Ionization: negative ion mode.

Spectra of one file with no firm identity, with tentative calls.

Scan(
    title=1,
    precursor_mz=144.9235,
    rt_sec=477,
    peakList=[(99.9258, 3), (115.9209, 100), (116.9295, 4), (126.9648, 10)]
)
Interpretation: Reads as inorganic or metal-containing ion. Estimated probability 0.80.

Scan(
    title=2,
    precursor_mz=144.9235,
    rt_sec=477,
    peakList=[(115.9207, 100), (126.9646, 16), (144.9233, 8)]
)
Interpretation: Reads as inorganic or metal-containing ion. Estimated probability 0.80.

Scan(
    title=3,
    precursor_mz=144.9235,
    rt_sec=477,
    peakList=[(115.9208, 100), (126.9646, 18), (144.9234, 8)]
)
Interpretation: Reads as inorganic or metal-containing ion. Estimated probability 0.80.

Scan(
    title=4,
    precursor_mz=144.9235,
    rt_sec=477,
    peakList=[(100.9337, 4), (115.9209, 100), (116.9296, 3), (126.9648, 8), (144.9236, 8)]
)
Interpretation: Reads as inorganic or metal-containing ion. Estimated probability 0.80.

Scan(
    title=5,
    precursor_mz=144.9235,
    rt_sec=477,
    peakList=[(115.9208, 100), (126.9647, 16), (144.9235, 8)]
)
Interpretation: Reads as inorganic or metal-containing ion. Estimated probability 0.80.

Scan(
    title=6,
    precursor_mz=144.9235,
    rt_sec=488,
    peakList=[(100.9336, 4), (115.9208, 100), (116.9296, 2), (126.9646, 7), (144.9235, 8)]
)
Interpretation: Reads as inorganic or metal-containing ion. Estimated probability 0.80.

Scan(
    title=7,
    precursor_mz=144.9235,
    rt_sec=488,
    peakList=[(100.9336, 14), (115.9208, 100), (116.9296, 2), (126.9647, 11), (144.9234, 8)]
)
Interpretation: Reads as inorganic or metal-containing ion. Estimated probability 0.80.

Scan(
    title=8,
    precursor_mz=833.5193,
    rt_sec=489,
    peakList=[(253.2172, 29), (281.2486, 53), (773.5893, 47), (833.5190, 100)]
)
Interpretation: Ion formula probably C43H78O13P-. Estimated probability 0.66.
Assigned peaks: 253.2172: C16H29O2-; 281.2486: C18H33O2-; 833.5190: C43H78O13P- (precursor)

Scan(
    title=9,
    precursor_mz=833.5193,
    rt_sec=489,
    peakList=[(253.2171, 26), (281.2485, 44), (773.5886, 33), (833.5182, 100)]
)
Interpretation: Ion formula probably C43H78O13P-. Estimated probability 0.66.
Assigned peaks: 253.2171: C16H29O2-; 281.2485: C18H33O2-; 833.5182: C43H78O13P- (precursor)

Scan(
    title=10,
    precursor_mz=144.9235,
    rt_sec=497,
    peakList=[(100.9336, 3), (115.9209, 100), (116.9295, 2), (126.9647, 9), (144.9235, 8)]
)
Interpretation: Reads as inorganic or metal-containing ion. Estimated probability 0.80.

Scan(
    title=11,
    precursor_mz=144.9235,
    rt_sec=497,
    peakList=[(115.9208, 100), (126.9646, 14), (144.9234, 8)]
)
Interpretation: Reads as inorganic or metal-containing ion. Estimated probability 0.80.

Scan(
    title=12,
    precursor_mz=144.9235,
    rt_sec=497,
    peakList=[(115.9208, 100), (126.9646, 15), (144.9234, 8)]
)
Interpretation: Reads as inorganic or metal-containing ion. Estimated probability 0.80.

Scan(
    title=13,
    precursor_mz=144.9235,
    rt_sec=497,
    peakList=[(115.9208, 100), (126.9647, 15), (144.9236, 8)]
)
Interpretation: Reads as inorganic or metal-containing ion. Estimated probability 0.80.

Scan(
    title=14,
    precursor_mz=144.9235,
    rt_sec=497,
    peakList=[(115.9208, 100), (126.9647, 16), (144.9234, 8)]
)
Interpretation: Reads as inorganic or metal-containing ion. Estimated probability 0.80.

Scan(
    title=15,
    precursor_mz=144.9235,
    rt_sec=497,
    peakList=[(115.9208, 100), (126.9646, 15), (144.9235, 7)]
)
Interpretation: Reads as inorganic or metal-containing ion. Estimated probability 0.80.

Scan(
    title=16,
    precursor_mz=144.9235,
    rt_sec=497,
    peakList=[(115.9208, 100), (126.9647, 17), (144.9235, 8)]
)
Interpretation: Reads as inorganic or metal-containing ion. Estimated probability 0.80.
